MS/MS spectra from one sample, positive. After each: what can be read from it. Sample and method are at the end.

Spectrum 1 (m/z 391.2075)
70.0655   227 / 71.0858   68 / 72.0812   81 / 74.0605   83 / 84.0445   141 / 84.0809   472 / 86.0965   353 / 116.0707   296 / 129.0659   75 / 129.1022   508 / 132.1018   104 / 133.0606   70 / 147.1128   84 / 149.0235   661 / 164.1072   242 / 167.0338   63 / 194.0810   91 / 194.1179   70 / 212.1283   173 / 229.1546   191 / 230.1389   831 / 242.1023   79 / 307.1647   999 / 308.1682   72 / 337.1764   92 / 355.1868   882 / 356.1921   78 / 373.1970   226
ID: C17H31N2O8+; most likely C17H30N2O8 as [M+H]+. No structure assigned. A better scan would help confirm this. Observed at 0.8 min.
Peak assignments: 373.1970 C17H29N2O7+ loss of H2O; 355.1868 C17H27N2O6+ loss of 2 H2O; 337.1764 C17H25N2O5+ loss of 3 H2O; 307.1647 C16H23N2O4+ loss of CH8O4; 242.1023 C11H16NO5+; 230.1389 C11H20NO4+; 229.1546 C11H21N2O3+; 212.1283 C11H18NO3+; 194.1179 C11H16NO2+; 194.0810 C10H12NO3+; 167.0338 C8H7O4+; 164.1072 C10H14NO+; 149.0235 C8H5O3+; 147.1128 C6H15N2O2+; 133.0606 C4H9N2O3+; 132.1018 C6H14NO2+; 129.1022 C6H13N2O+; 129.0659 C5H9N2O2+; 116.0707 C5H10NO2+; 86.0965 C5H12N+; 84.0809 C5H10N+; 84.0445 C4H6NO+; 74.0605 C3H8NO+; 72.0812 C4H10N+; 71.0858 C5H11+; 70.0655 C4H8N+

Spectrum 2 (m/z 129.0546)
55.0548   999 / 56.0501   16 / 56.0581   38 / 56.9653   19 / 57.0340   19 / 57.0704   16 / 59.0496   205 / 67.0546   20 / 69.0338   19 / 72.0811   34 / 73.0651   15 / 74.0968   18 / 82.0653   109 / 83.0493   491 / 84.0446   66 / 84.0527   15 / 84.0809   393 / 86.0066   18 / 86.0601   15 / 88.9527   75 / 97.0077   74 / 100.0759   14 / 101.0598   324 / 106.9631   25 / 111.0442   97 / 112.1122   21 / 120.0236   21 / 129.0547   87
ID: Losses from the precursor: CO to 101.0598, CH2O2 to 83.0493, C2H2O3 to 55.0548. Small ions: 111.0442 C6H7O2+, 101.0598 C5H9O2+, 84.0446 C4H6NO+, 83.0493 C5H7O+, 59.0496 C3H7O+, 55.0548 C4H7+. Observed at 0.7 min.

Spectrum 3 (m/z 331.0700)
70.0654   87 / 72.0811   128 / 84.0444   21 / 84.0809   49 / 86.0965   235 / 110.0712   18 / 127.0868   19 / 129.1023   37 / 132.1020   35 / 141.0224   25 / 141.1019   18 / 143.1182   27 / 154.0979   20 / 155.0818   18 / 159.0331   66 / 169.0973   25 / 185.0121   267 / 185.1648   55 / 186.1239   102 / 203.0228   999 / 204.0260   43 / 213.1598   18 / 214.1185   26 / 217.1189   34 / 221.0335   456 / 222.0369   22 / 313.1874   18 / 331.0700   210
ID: Losses from the precursor: C6H10O4 to 185.0121. Small ions: 86.0965 C5H12N+, 72.0811 C4H10N+, 70.0654 C4H8N+. Possible markers: 86.0965 (leucine or isoleucine immonium). Candidate ion formulas, none certain: C11H15N4O6S+, score 0.19. Observed at 0.7 min.

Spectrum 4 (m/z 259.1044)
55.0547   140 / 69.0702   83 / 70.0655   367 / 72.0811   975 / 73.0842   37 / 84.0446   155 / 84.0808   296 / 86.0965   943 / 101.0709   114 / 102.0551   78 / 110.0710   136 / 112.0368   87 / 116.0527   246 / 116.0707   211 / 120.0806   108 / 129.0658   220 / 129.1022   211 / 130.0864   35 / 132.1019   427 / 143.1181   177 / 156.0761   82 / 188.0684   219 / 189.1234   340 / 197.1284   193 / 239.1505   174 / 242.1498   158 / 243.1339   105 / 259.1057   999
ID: Small ions: 132.1019 C6H14NO2+, 129.1022 C6H13N2O+, 129.0658 C5H9N2O2+, 120.0806 C8H10N+, 116.0707 C5H10NO2+, 110.0710 C5H8N3+, 102.0551 C4H8NO2+, 101.0709 C4H9N2O+, 86.0965 C5H12N+, 84.0808 C5H10N+, 84.0446 C4H6NO+, 72.0811 C4H10N+, 70.0655 C4H8N+, 69.0702 C5H9+, 55.0547 C4H7+. Possible markers: 86.0965 (leucine or isoleucine immonium), 84.0808 (lysine or pipecolate immonium), 84.0446 (glutamate or glutamine fragment). Observed at 0.8 min.

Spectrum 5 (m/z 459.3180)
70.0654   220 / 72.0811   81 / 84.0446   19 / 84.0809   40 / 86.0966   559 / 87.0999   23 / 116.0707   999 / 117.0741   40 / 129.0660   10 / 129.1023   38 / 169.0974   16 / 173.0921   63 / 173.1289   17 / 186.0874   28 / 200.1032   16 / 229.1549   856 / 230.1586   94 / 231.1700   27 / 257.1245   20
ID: Small ions: 173.0921 C7H13N2O3+, 116.0707 C5H10NO2+, 86.0966 C5H12N+, 72.0811 C4H10N+, 70.0654 C4H8N+. Possible markers: 86.0966 (leucine or isoleucine immonium), 70.0654 (proline immonium). Candidate ion formulas, none certain: C22H43N4O6+, score 0.20. Observed at 0.7 min.

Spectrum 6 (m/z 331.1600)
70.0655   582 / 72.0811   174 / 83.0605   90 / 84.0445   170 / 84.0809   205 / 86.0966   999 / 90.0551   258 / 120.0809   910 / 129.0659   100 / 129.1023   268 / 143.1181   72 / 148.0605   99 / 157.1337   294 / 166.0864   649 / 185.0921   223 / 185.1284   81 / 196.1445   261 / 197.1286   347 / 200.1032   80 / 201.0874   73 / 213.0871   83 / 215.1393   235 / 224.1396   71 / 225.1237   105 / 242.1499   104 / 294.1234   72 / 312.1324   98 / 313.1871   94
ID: The ion at 166.0864 would be the monomer if this is a proton-bound dimer. Small ions: 166.0864 C9H12NO2+, 157.1337 C8H17N2O+, 148.0605 C5H10NO4+, 143.1181 C7H15N2O+, 129.1023 C6H13N2O+, 129.0659 C5H9N2O2+, 120.0809 C8H10N+, 90.0551 C3H8NO2+, 86.0966 C5H12N+, 84.0809 C5H10N+, 84.0445 C4H6NO+, 83.0605 C4H7N2+, 72.0811 C4H10N+, 70.0655 C4H8N+. Possible markers: 120.0809 (phenylalanine immonium), 86.0966 (leucine or isoleucine immonium), 84.0809 (lysine or pipecolate immonium). Observed at 0.5 min.

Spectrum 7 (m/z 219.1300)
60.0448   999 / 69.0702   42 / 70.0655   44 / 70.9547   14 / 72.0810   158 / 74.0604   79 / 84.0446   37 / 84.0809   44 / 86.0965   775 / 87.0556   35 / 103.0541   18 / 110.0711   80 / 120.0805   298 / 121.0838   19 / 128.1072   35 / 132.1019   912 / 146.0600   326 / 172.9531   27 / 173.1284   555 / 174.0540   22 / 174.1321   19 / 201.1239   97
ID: No confident match or formula. Observed at 0.8 min.

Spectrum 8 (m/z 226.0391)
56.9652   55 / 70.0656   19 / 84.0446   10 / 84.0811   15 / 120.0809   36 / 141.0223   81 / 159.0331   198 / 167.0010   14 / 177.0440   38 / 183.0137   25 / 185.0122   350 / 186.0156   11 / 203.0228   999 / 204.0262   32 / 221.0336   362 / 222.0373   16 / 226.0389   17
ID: Probably not a sample metabolite as such: calcium adduct ion, CaC8H12NO4+. Observed at 0.7 min.

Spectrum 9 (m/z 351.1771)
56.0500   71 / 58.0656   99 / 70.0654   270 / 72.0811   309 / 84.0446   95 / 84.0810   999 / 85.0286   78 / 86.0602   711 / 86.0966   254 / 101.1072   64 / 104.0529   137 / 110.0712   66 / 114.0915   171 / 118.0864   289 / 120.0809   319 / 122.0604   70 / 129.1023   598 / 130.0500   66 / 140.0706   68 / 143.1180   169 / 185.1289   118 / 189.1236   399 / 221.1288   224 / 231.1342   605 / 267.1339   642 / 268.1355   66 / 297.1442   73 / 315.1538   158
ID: C14H27N2O8+; most likely C14H26N2O8 as [M+H]+. No structure assigned. Likely class: Carboxylic acids and derivatives. Observed at 0.5 min.
Peak assignments: 297.1442 C14H21N2O5+ loss of 3 H2O; 267.1339 C13H19N2O4+ loss of CH8O4; 231.1342 C10H19N2O4+; 221.1288 C12H17N2O2+; 189.1236 C8H17N2O3+; 185.1289 C9H17N2O2+; 143.1180 C7H15N2O+; 140.0706 C7H10NO2+; 130.0500 C5H8NO3+; 129.1023 C6H13N2O+; 122.0604 C7H8NO+; 120.0809 C8H10N+; 118.0864 C5H12NO2+; 114.0915 C6H12NO+; 101.1072 C5H13N2+; 86.0966 C5H12N+; 86.0602 C4H8NO+; 85.0286 C4H5O2+; 84.0810 C5H10N+; 84.0446 C4H6NO+; 72.0811 C4H10N+; 70.0654 C4H8N+; 58.0656 C3H8N+; 56.0500 C3H6N+

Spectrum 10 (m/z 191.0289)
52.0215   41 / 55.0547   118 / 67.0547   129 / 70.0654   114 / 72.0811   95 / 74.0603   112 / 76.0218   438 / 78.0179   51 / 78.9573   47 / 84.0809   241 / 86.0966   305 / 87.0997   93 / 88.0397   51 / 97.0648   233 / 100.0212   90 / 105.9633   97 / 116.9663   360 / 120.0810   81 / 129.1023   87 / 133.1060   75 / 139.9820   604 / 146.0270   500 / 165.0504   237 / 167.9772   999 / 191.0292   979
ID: Small ions: 88.0397 C3H6NO2+. Observed at 0.7 min.

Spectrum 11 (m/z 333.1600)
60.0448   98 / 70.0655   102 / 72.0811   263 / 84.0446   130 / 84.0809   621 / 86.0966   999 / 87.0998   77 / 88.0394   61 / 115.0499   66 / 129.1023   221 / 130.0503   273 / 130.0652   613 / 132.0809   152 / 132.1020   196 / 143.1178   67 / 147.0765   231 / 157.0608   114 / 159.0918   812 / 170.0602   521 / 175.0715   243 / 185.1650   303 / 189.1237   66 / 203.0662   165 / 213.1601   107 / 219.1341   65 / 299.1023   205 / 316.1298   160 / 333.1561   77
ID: Small ions: 159.0918 C10H11N2+, 157.0608 C6H9N2O3+, 147.0765 C5H11N2O3+, 143.1178 C7H15N2O+, 132.1020 C6H14NO2+, 132.0809 C9H10N+, 130.0652 C9H8N+, 130.0503 C5H8NO3+, 129.1023 C6H13N2O+, 115.0499 C4H7N2O2+, 88.0394 C3H6NO2+, 86.0966 C5H12N+, 84.0809 C5H10N+, 84.0446 C4H6NO+, 72.0811 C4H10N+, 70.0655 C4H8N+, 60.0448 C2H6NO+. Possible markers: 159.0918 (tryptophan immonium), 130.0652 (indole methylene), 84.0809 (lysine or pipecolate immonium). Candidate ion formulas, none certain: C13H25N4O4S+, score 0.17. Observed at 0.6 min.

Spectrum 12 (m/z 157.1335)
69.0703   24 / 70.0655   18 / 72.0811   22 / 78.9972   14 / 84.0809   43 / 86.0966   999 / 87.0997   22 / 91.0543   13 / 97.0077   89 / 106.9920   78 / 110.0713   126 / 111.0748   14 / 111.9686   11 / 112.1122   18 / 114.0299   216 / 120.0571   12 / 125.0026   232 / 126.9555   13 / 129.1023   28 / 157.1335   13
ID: Ion formula probably C8H17N2O+. Observed at 0.6 min.
Peak assignments: 157.1335 C8H17N2O+ precursor; 86.0966 C5H12N+ loss of C3H5NO; 84.0809 C5H10N+ loss of C3H7NO

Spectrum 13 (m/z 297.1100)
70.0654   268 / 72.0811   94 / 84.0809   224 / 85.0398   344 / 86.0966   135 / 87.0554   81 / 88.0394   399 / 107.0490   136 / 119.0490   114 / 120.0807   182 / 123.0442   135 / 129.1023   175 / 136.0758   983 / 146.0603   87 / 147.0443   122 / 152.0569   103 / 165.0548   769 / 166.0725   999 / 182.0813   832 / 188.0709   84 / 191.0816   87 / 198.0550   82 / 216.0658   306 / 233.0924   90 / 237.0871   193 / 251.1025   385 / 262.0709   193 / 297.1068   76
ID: Small ions: 136.0758 C8H10NO+, 129.1023 C6H13N2O+, 123.0442 C7H7O2+, 120.0807 C8H10N+, 107.0490 C7H7O+, 88.0394 C3H6NO2+, 87.0554 C3H7N2O+, 86.0966 C5H12N+, 85.0398 C3H5N2O+, 84.0809 C5H10N+, 72.0811 C4H10N+, 70.0654 C4H8N+. Possible markers: 136.0758 (tyrosine immonium), 120.0807 (phenylalanine immonium), 84.0809 (lysine or pipecolate immonium). Observed at 0.5 min.

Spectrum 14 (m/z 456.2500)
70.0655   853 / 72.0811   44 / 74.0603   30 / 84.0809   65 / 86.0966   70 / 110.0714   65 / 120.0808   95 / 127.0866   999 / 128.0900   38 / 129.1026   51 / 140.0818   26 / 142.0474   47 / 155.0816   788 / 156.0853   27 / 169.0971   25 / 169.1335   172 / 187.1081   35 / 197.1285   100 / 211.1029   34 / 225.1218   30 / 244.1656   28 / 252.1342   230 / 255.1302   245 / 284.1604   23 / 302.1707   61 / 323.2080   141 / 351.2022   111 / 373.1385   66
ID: Small ions: 169.1335 C9H17N2O+, 155.0816 C7H11N2O2+, 129.1026 C6H13N2O+, 127.0866 C6H11N2O+, 120.0808 C8H10N+, 110.0714 C5H8N3+, 86.0966 C5H12N+, 84.0809 C5H10N+, 70.0655 C4H8N+. Possible markers: 70.0655 (proline immonium). Observed at 0.5 min.

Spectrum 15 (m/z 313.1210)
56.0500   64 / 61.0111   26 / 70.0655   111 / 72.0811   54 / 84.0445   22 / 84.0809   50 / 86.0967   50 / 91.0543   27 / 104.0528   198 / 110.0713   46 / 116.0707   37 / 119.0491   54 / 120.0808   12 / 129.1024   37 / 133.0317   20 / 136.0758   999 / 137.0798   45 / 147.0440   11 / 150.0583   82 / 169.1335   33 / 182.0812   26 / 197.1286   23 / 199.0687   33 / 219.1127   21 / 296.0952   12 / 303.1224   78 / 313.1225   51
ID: [M+H]+ of C14H20N2O4S; probably Methionyl-tyrosine, CSCCC(N)C(=O)NC(Cc1ccc(O)cc1)C(=O)O or a near isomer. Likely class: Carboxylic acids and derivatives. Observed at 0.8 min.
Chance of each structure for C14H20N2O4S [M+H]+: Methionyl-tyrosine, CSCCC(N)C(=O)NC(Cc1ccc(O)cc1)C(=O)O 0.72; Tyr-Met, CSCCC(NC(=O)C(N)Cc1ccc(O)cc1)C(=O)O 0.03; something else 0.25
Peak assignments: 313.1225 C14H21N2O4S+ precursor; 150.0583 C5H12NO2S+; 136.0758 C8H10NO+; 119.0491 C8H7O+; 104.0528 C4H10NS+; 86.0967 C5H12N+; 84.0809 C5H10N+; 72.0811 C4H10N+; 70.0655 C4H8N+; 56.0500 C3H6N+

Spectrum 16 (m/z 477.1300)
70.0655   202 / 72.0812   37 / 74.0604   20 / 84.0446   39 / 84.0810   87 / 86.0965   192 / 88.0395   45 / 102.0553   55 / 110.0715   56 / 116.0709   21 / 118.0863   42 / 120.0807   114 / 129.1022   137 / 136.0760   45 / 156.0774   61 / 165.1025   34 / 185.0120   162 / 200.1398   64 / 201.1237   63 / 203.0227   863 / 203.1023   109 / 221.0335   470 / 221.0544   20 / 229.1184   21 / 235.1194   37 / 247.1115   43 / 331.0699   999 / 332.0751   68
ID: Reads as metal adduct ion. Observed at 0.7 min.

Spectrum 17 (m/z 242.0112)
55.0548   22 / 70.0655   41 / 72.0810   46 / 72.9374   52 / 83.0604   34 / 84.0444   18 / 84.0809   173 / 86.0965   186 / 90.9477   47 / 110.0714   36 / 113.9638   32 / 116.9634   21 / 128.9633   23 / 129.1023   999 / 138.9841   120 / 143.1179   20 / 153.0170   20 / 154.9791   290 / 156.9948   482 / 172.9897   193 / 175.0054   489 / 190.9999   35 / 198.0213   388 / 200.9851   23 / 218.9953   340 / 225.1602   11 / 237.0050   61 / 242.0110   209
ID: Probably not a sample metabolite as such: iron adduct ion, FeC8H12NO4+. Observed at 0.7 min.

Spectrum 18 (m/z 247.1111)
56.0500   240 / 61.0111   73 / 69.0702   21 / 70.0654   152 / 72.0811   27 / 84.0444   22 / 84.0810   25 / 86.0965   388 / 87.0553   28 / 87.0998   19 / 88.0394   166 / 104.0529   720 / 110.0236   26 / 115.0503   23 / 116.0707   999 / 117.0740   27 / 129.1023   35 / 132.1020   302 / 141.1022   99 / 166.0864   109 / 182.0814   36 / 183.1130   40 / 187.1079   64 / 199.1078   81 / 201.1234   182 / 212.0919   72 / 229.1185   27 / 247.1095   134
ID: [M+H]+ of C10H18N2O3S; a weak lead is Methionylproline, CSCCC(N)C(=O)N1CCCC1C(=O)O or something close to it. Likely class: Carboxylic acids and derivatives. Observed at 0.7 min.
Chance of each structure for C10H18N2O3S [M+H]+: Methionylproline, CSCCC(N)C(=O)N1CCCC1C(=O)O 0.69; something else 0.31
Peak assignments: 247.1095 C10H19N2O3S+ precursor; 201.1234 C9H17N2O3+ loss of CH2S; 199.1078 C9H15N2O3+ loss of CH4S; 187.1079 C8H15N2O3+ loss of C2H4S; 183.1130 C9H15N2O2+ loss of CH4OS; 166.0864 C9H12NO2+ loss of CH7NOS; 141.1022 C7H13N2O+; 132.1020 C6H14NO2+; 116.0707 C5H10NO2+; 104.0529 C4H10NS+; 88.0394 C3H6NO2+; 86.0965 C5H12N+; 70.0654 C4H8N+; 61.0111 C2H5S+; 56.0500 C3H6N+

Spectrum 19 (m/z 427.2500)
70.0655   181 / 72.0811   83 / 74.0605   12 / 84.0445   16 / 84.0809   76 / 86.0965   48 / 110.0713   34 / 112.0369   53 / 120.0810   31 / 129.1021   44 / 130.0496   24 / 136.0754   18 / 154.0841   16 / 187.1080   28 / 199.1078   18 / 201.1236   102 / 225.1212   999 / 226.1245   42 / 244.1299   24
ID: Small ions: 84.0809 C5H10N+, 72.0811 C4H10N+, 70.0655 C4H8N+. Possible markers: 70.0655 (proline immonium). Observed at 0.6 min.

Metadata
Organism or sample type: Homo sapiens
Instrument: Q Exactive
Preparation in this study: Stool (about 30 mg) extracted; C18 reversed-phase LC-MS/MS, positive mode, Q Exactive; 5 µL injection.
Sample: method: C18 reversed-phase, positive mode, Q Exactive; clinical group: inflammatory bowel disease; material: feces
Study: SEED - Hyperbaric
Repository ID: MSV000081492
